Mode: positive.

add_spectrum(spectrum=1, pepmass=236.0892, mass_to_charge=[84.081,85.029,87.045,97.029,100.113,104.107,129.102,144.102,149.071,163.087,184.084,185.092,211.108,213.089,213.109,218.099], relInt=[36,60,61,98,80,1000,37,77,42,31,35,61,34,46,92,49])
Small ions: 144.102 C7H14NO2+, 100.113 C6H14N+, 97.029 C5H5O2+, 87.045 C4H7O2+, 85.029 C4H5O2+. Formula candidates: C10H15NNaO4+, score 0.08. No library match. RT 0.6 min.

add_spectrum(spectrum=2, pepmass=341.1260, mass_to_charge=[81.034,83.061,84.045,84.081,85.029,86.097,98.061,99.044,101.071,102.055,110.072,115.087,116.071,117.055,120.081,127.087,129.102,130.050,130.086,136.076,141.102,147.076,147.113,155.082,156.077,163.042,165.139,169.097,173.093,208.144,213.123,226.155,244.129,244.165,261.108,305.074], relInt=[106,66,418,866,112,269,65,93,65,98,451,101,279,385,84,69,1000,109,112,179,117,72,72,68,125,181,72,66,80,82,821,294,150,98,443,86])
Small ions: 173.093 C7H13N2O3+, 165.139 C10H17N2+, 156.077 C6H10N3O2+, 155.082 C7H11N2O2+, 147.113 C6H15N2O2+, 147.076 C5H11N2O3+, 141.102 C7H13N2O+, 136.076 C8H10NO+, 130.086 C6H12NO2+, 130.050 C5H8NO3+, 129.102 C6H13N2O+, 127.087 C6H11N2O+, 120.081 C8H10N+, 117.055 C5H9O3+, 116.071 C5H10NO2+, 115.087 C5H11N2O+, 110.072 C5H8N3+, 102.055 C4H8NO2+, 101.071 C4H9N2O+, 99.044 C5H7O2+, 98.061 C5H8NO+, 86.097 C5H12N+, 85.029 C4H5O2+, 84.081 C5H10N+, 84.045 C4H6NO+, 83.061 C4H7N2+, 81.034 C5H5O+. Often a marker: 136.076 (tyrosine immonium), 110.072 (histidine immonium), 86.097 (leucine or isoleucine immonium); isomers are possible. Formula: undetermined. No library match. RT 0.6 min.

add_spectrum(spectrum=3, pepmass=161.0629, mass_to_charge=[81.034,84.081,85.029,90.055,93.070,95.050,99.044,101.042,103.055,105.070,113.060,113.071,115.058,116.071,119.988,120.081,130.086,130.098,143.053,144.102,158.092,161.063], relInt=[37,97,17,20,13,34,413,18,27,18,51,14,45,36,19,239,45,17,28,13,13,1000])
Losses from the precursor: CH2O2 to 115.058, CH4S to 113.060. Small ions: 113.060 C6H9O2+, 99.044 C5H7O2+, 84.081 C5H10N+. Often a marker: 84.081 (lysine or pipecolate immonium); isomers are possible. Formula: undetermined. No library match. RT 0.6 min.

add_spectrum(spectrum=4, pepmass=221.0841, mass_to_charge=[75.027,81.034,87.045,89.042,99.044,101.060,117.055,150.058,159.065,221.085], relInt=[111,43,195,65,1000,95,811,30,709,32], ann=["C3H7S+","C5H5O+","C4H7O2+","C4H9S+","C5H7O2+","C5H9O2+","C5H9O3+","","C7H11O4+","C9H17O4S+ (precursor)"])
Best ion formula, uncertain: C9H17O4S+. RT 0.6 min.
Structure candidates for C9H17O4S [M]+, most likely first: CC(=O)OC(CC[S+](C)C)CC(=O)O (in silico), p=0.05; CC(=O)OCCOC(=O)CC[S+](C)C (in silico), p=0.03; CC(=O)OCC(C[S+](C)C)OC(C)=O (in silico), p=0.03; none of these, p=0.89

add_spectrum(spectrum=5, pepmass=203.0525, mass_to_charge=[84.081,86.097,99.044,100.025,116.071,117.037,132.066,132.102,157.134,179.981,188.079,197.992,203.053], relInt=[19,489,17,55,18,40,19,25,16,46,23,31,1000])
Formula: undetermined. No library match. RT 0.8 min.

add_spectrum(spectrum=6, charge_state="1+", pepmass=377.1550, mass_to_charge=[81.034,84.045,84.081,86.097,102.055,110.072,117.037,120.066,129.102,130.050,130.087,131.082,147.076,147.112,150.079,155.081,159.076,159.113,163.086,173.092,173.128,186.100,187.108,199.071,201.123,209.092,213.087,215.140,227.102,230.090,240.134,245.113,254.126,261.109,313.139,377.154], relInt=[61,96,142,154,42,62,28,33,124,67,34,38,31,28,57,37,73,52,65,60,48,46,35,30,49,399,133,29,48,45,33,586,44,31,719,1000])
Losses from the precursor: CH2O2 + H2O to 313.139, C5H8O4 to 245.113. Formula candidates: C15H25N2O9+, score 0.84. If right, neutral C15H24N2O9, [M+H]+. If C15H25N2O9+: assigned ions: 313.139 C14H21N2O6+, 261.109 C10H17N2O6+, 245.113 C10H17N2O5+, 227.102 C10H15N2O4+, 215.140 C10H19N2O3+, 213.087 C9H13N2O4+, 209.092 C10H13N2O3+, 201.123 C9H17N2O3+, 199.071 C8H11N2O4+, 187.108 C8H15N2O3+, 173.128 C8H17N2O2+, 173.092 C7H13N2O3+, 163.086 C9H11N2O+, 159.113 C7H15N2O2+, 159.076 C6H11N2O3+, 155.081 C7H11N2O2+, 147.076 C5H11N2O3+, 130.087 C6H12NO2+, 130.050 C5H8NO3+, 129.102 C6H13N2O+, 120.066 C4H10NO3+, 102.055 C4H8NO2+, 86.097 C5H12N+, 84.081 C5H10N+, 84.045 C4H6NO+, 81.034 C5H5O+. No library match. RT 0.9 min.

add_spectrum(spectrum=7, charge_state="1+", pepmass=375.1872, mass_to_charge=[83.061,84.045,84.081,86.097,88.040,101.071,129.066,129.102,130.050,134.045,143.118,147.076,157.133,171.113,171.149,173.092,183.113,185.165,187.071,189.123,196.144,197.128,200.139,201.123,202.095,205.082,214.155,224.140,225.123,242.150,243.134,244.129,287.123,316.163,357.176,360.152], relInt=[110,216,66,1000,87,77,118,147,106,333,154,119,98,101,105,104,76,75,68,76,300,298,192,87,146,77,73,108,69,67,309,66,495,116,170,131], ann=["C4H7N2+","C4H6NO+","C5H10N+","C5H12N+","C3H6NO2+","C4H9N2O+","C5H9N2O2+","C6H13N2O+","C5H8NO3+","C4H8NO4+","C7H15N2O+","C5H11N2O3+","C8H17N2O+","C8H15N2O2+","C9H19N2O+","C7H13N2O3+","C9H15N2O2+","C10H21N2O+","C7H11N2O4+","C8H17N2O3+","C10H18N3O+","C10H17N2O2+","C9H18N3O2+","C9H17N2O3+","","C7H13N2O5+","C10H20N3O2+","C11H18N3O2+","C11H17N2O3+","C11H20N3O3+","C11H19N2O4+","C10H18N3O4+","C12H19N2O6+","C14H24N2O6+•","C15H25N4O6+",""])
Best ion formula, uncertain: C15H27N4O7+. RT 1.3 min.
Structure candidates for C15H26N4O7 [M+H]+, most likely first: Glu-Ile-Asn, CCC(C)C(NC(=O)C(N)CCC(=O)O)C(=O)NC(CC(N)=O)C(=O)O, p=0.05; CC(C)CC(N)C(=O)NCC(=O)NC(C)C(=O)NC(CC(=O)O)C(=O)O (in silico), p=0.03; Leu-Asp-Gln, CC(C)CC(N)C(=O)NC(CC(=O)O)C(=O)NC(CCC(N)=O)C(=O)O, p=0.03; none of these, p=0.89

add_spectrum(spectrum=8, pepmass=261.1441, mass_to_charge=[79.055,81.070,83.061,84.045,84.064,85.029,85.048,85.065,86.097,87.045,87.100,89.042,101.060,101.071,102.055,109.065,117.037,120.081,127.075,129.066,132.102,133.105,141.066,143.118,144.122,197.129,198.132,225.123,226.127,243.133,243.153,244.137], relInt=[106,900,208,700,103,39,98,212,951,60,181,42,52,38,104,415,358,34,582,230,739,170,63,39,55,1000,340,78,41,456,760,325], ann=["C6H7+","C6H9+","C4H7N2+","C4H6NO+","","","","C5H9O+","C5H12N+","C4H7O2+","","","C5H9O2+","","C4H8NO2+","C7H9O+","","","C7H11O2+","C5H9N2O2+","C6H14NO2+","","C6H9N2O2+","","","C10H17N2O2+","","C11H17N2O3+","","C11H19N2O4+","",""])
Ion C11H21N2O5+, likely [M+H]+ of C11H20N2O5; structure open. Likely class: Carboxylic acids and derivatives. This scan alone may not settle the call. RT 1.7 min.

add_spectrum(spectrum=9, pepmass=403.2187, mass_to_charge=[84.045,84.081,86.097,101.071,102.055,127.087,129.102,143.118,155.081,157.097,157.133,159.076,171.113,173.128,177.087,183.113,187.108,187.144,189.123,197.129,199.180,201.123,203.139,215.139,227.175,229.118,247.130,272.161,385.248], relInt=[53,38,1000,42,31,41,165,61,48,58,38,33,40,234,58,49,40,76,69,51,107,167,126,60,43,55,83,42,34], ann=["C4H6NO+","","C5H12N+","C4H9N2O+","","C6H11N2O+","C6H13N2O+","C7H15N2O+","C7H11N2O2+","C7H13N2O2+","","","","C8H17N2O2+","C6H13N2O4+","C9H15N2O2+","","C9H19N2O2+","C8H17N2O3+","C10H17N2O2+","C11H23N2O+","C9H17N2O3+","C9H19N2O3+","C10H19N2O3+","C12H23N2O2+","C10H17N2O4+","","C12H22N3O4+",""])
Ion C17H31N4O7+, likely [M+H]+ of C17H30N4O7; structure open. RT 3.0 min.

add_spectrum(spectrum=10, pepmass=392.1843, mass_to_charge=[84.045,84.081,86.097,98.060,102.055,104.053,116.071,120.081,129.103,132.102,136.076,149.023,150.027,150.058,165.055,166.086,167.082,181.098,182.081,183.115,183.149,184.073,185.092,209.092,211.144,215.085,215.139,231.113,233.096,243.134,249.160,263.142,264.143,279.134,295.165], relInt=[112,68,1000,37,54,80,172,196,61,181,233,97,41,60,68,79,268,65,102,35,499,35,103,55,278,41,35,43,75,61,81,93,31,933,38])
Formula candidates: C16H30N3O6S+, score 0.54. If right, neutral C16H29N3O6S, [M+H]+. If C16H30N3O6S+: main product ions: 279.134 C14H19N2O4+, 263.142 C11H23N2O3S+, 249.160 C14H21N2O2+, 243.134 C11H19N2O4+, 233.096 C9H17N2O3S+, 231.113 C13H15N2O2+, 215.085 C9H15N2O2S+, 211.144 C11H19N2O2+, 209.092 C10H13N2O3+, 185.092 C8H13N2O3+, 183.149 C10H19N2O+, 182.081 C9H12NO3+, 181.098 C9H13N2O2+, 167.082 C8H11N2O2+, 166.086 C9H12NO2+, 165.055 C9H9O3+, 150.058 C5H12NO2S+, 149.023 C8H5O3+, 136.076 C8H10NO+, 132.102 C6H14NO2+, 129.103 C6H13N2O+, 120.081 C8H10N+, 116.071 C5H10NO2+, 104.053 C4H10NS+, 102.055 C4H8NO2+, 86.097 C5H12N+, 84.081 C5H10N+, 84.045 C4H6NO+. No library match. RT 3.6 min.

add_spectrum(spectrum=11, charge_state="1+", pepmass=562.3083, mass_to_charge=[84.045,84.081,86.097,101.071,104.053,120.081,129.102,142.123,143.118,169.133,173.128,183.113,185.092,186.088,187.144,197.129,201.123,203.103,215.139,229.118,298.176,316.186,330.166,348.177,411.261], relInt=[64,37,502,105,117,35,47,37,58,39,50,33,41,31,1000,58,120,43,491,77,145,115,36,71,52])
Small ions: 173.128 C8H17N2O2+, 143.118 C7H15N2O+, 101.071 C4H9N2O+, 86.097 C5H12N+, 84.045 C4H6NO+. Often a marker: 86.097 (leucine or isoleucine immonium); isomers are possible. Formula candidates: C24H44N5O10+, score 0.11. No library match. RT 3.8 min.

add_spectrum(spectrum=12, charge_state="1+", pepmass=626.3876, mass_to_charge=[86.097,120.081,127.087,129.102,143.118,155.081,161.092,171.113,172.108,185.165,213.159,226.155,254.150,297.192,325.187,353.218,414.235,438.312,466.302,537.341], relInt=[138,36,90,50,52,1000,79,71,36,70,43,171,616,127,234,33,789,31,80,42], ann=["C5H12N+","","C6H11N2O+","C6H13N2O+","C7H15N2O+","C7H11N2O2+","C6H13N2O3+","C8H15N2O2+","","C10H21N2O+","C11H21N2O2+","C11H20N3O2+","C12H20N3O3+","","","","C18H32N5O6+","","C23H40N5O5+","C26H45N6O6+"])
Best ion formula, uncertain: C29H52N7O8+. RT 4.0 min.

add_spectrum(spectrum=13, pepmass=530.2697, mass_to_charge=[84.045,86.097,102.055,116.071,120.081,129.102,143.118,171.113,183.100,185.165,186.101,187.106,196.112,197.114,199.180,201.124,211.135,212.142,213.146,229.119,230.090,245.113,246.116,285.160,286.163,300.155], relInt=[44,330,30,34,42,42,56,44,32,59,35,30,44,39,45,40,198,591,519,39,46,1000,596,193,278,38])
Small ions: 143.118 C7H15N2O+, 86.097 C5H12N+. Often a marker: 86.097 (leucine or isoleucine immonium); isomers are possible. Formula: undetermined. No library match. RT 4.5 min.

add_spectrum(spectrum=14, charge_state="1+", pepmass=352.1657, mass_to_charge=[81.070,84.045,84.082,86.097,87.045,91.055,93.070,95.050,95.086,105.070,107.086,111.045,117.091,120.081,121.065,125.096,130.065,132.081,144.081,146.060,159.092,170.060,173.129,182.118,188.071,201.125,244.112,264.087,271.133,289.142,299.128,307.141,317.139,334.131,334.168,335.141], relInt=[51,81,51,258,58,70,58,58,48,72,60,49,78,279,48,190,378,286,450,144,1000,245,73,204,71,53,58,57,67,52,81,51,152,79,61,499], ann=["C6H9+","C4H6NO+","C5H10N+","C5H12N+","C4H7O2+","C7H7+","C7H9+","C6H7O+","C7H11+","C8H9+","C8H11+","C6H7O2+","C6H13O2+","C8H10N+","C8H9O+","C8H13O+","C9H8N+","C9H10N+","C10H10N+","C9H8NO+","C10H11N2+","C11H8NO+","","C10H16NO2+","C11H10NO2+","","C18H14N+","","C17H19O3+","","","","","","",""])
[M+H]+ of C20H21N3O3; probably Trp-Phe, NC(Cc1c[nH]c2ccccc12)C(=O)NC(Cc1ccccc1)C(=O)O or a near isomer. RT 5.1 min.
Structure candidates for C20H21N3O3 [M+H]+, most likely first: Trp-Phe, NC(Cc1c[nH]c2ccccc12)C(=O)NC(Cc1ccccc1)C(=O)O, p=0.88; none of these, p=0.12

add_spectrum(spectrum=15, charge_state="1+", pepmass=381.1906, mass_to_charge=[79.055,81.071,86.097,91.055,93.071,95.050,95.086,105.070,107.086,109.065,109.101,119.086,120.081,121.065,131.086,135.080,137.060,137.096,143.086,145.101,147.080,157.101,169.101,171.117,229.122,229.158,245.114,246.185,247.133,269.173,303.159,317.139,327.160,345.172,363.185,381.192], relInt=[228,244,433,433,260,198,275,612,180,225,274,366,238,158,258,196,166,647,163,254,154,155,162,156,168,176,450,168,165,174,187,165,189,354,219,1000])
Losses from the precursor: 3 H2O to 327.160. Small ions: 171.117 C13H15+, 169.101 C13H13+, 157.101 C12H13+, 143.086 C11H11+, 137.096 C9H13O+, 137.060 C8H9O2+, 135.080 C9H11O+, 121.065 C8H9O+, 120.081 C8H10N+, 119.086 C9H11+, 109.101 C8H13+, 109.065 C7H9O+, 107.086 C8H11+, 105.070 C8H9+, 95.086 C7H11+, 95.050 C6H7O+, 93.071 C7H9+, 91.055 C7H7+, 86.097 C5H12N+, 79.055 C6H7+. Often a marker: 120.081 (phenylalanine immonium), 91.055 (benzyl or tropylium), 86.097 (leucine or isoleucine immonium); isomers are possible. Formula: undetermined. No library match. RT 5.2 min.

add_spectrum(spectrum=16, charge_state="1+", pepmass=361.1395, mass_to_charge=[79.055,81.071,86.097,87.045,91.055,93.070,95.050,95.086,97.065,105.070,107.086,109.065,109.102,117.037,119.086,121.101,131.086,133.101,135.117,145.101,147.117,149.096,178.086,189.128,199.125,200.094,213.102,227.118,255.113,273.123,283.108,301.118,303.118,315.131,333.144,343.121], relInt=[94,176,133,109,77,129,69,184,58,89,138,81,160,120,115,102,127,57,81,88,113,72,80,69,67,80,72,154,480,1000,390,501,64,94,179,120], ann=["C6H7+","C6H9+","C5H12N+","C4H7O2+","C7H7+","C7H9+","C6H7O+","C7H11+","C6H9O+","C8H9+","C8H11+","C7H9O+","C8H13+","","C9H11+","C9H13+","","","C10H15+","","C11H15+","C10H13O+","C10H12NO2+","C13H17O+","","","C13H13N2O+","C14H15N2O+","C15H15N2O2+","C15H17N2O3+","C16H15N2O3+","C16H17N2O4+","","","C17H21N2O5+",""])
Ion C18H21N2O6+, likely [M+H]+ of C18H20N2O6; structure open. RT 5.4 min.

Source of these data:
Source given for the study: environmental samples
Mass spectrometer: Q Exactive
Study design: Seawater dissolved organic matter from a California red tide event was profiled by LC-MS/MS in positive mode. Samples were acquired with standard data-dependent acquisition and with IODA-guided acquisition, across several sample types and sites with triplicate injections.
Material: seawater dissolved organic matter
Method: IODA acquisition, positive mode
Study: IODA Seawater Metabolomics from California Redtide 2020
